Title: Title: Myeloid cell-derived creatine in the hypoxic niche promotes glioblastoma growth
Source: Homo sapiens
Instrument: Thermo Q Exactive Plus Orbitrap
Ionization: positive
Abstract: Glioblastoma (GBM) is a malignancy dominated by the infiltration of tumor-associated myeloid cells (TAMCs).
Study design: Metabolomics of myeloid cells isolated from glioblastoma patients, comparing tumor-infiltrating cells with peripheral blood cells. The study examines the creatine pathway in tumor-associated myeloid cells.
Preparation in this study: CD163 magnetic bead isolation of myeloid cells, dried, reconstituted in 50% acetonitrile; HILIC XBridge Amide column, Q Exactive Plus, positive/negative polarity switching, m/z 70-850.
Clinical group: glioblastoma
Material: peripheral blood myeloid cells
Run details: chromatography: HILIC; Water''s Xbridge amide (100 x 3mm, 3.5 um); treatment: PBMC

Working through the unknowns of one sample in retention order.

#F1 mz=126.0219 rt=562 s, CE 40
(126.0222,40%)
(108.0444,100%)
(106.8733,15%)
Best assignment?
The ion is C2H8NO3S+. A better scan would help confirm this. The spectrum may be mixed.

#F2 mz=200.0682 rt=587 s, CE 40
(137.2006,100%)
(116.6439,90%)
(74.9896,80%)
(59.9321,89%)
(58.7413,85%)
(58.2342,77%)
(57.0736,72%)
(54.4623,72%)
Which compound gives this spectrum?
The ion is C7H15KNO3+. Another ion of the same compound would help confirm this. Much of the strong signal is not assigned to this ion.

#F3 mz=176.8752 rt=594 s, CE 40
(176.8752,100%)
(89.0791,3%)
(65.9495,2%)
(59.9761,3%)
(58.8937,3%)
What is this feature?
Reads as inorganic or metal-containing ion. (p = 0.65)

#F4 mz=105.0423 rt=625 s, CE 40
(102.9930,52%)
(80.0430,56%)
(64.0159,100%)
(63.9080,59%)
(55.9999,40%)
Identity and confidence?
Best ion formula, uncertain: C4H6N2Na+. Much of the strong signal is not assigned to this ion. The spectrum may be mixed.

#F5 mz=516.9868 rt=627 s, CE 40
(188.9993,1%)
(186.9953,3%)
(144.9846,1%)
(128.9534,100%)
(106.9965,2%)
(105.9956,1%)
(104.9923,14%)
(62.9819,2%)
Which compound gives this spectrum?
Reads as inorganic or metal-containing ion. (p = 0.80)

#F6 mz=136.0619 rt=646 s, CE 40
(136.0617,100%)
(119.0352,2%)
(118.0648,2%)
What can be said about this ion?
The ion is C5H6N5+. A better scan would help confirm this. (p = 0.98).
Fragment ions: 136.0617 C5H6N5+ precursor; 119.0352 C5H3N4+ (loss of NH3)

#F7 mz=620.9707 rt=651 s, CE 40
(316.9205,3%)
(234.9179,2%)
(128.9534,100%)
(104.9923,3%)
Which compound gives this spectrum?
Reads as inorganic or metal-containing ion. (p = 0.80)

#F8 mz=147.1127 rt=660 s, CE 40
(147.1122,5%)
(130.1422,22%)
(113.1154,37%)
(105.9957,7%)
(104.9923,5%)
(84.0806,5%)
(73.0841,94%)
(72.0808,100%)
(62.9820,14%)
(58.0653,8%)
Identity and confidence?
The ion is C6H15N2O2+. Much of the strong signal is not assigned to this ion.

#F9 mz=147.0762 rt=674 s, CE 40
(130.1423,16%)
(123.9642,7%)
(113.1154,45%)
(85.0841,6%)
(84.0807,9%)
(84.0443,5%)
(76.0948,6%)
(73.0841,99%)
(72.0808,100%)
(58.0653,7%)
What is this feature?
Tentatively Glutamine, NC(=O)CCC(N)C(=O)O or a related isomer (C5H10N2O3, [M+H]+). Much of the strong signal is not assigned to this ion. The spectrum may be mixed.

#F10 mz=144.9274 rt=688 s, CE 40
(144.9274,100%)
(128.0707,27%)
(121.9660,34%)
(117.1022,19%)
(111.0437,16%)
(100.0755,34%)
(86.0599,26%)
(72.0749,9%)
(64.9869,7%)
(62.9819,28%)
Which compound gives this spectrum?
Unknown.

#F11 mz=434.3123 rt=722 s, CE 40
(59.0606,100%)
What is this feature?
Best ion formula, uncertain: C23H40N5O3+. Another ion of the same compound would help confirm this. (p = 0.78).
Fragment ions: 59.0606 C2H7N2+

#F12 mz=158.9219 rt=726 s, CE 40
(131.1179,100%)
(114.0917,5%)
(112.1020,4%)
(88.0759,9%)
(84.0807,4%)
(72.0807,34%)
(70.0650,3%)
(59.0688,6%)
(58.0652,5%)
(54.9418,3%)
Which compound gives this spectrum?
Unassigned.

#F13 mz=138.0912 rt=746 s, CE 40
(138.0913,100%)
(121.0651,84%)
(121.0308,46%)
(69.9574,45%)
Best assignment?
The ion is C8H12NO+.

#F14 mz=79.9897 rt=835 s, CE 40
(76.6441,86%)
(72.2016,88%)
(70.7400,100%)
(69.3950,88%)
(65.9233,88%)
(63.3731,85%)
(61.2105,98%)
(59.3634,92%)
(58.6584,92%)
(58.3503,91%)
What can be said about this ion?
Reads as inorganic or metal-containing ion. (p = 0.65)

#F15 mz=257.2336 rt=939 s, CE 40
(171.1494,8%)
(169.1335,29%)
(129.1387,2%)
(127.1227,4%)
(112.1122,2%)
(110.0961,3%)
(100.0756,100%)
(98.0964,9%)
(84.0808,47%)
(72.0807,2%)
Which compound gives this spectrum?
C13H29N4O+; most likely C13H28N4O as [M+H]+. No structure assigned. (p = 0.74).
Fragment ions: 171.1494 C9H19N2O+ (loss of C4H10N2); 169.1335 C9H17N2O+ (loss of C4H12N2); 100.0756 C5H10NO+ (loss of C8H19N3); 98.0964 C6H12N+ (loss of C7H17N3O); 84.0808 C5H10N+ (loss of C8H19N3O)
